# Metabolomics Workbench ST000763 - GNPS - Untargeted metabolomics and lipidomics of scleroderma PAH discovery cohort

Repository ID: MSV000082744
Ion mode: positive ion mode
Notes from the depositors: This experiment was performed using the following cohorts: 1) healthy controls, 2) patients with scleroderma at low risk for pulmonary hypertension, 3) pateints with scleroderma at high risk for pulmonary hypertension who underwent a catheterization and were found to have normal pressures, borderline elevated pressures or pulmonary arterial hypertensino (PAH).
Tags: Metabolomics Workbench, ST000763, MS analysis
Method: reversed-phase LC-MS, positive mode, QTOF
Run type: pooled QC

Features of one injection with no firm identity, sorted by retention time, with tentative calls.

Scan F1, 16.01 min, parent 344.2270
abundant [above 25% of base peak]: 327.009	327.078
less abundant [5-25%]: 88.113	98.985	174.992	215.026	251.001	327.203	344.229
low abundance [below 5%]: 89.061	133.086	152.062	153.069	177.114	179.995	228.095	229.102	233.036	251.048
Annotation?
Best ion formula, uncertain: C14H34NO8+. The call may need more than this one scan. Much of the strong signal is not assigned to this ion.

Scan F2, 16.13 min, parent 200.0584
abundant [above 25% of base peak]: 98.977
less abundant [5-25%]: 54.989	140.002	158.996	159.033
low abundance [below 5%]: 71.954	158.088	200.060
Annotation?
Reads as calcium adduct ion (CaC7H14NO3+).

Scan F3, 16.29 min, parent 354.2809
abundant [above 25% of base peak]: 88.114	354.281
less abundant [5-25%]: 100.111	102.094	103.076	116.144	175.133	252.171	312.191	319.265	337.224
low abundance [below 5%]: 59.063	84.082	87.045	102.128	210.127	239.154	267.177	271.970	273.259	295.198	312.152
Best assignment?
Small ions: 116.144 C7H18N+, 103.076 C5H11O2+, 102.128 C6H16N+, 100.111 C6H14N+, 87.045 C4H7O2+. No formula scored well. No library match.

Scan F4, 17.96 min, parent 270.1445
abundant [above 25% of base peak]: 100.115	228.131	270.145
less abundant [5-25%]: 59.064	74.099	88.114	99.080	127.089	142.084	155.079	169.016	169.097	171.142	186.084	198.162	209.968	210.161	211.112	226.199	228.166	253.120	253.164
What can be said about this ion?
Mass differences fit NH3 to 253.120. No formula scored well. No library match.

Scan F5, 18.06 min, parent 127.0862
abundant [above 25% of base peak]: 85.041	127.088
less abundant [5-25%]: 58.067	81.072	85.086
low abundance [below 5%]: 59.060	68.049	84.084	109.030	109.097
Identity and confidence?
Best ion formula, uncertain: C6H11N2O+. Possibly formed in the source.
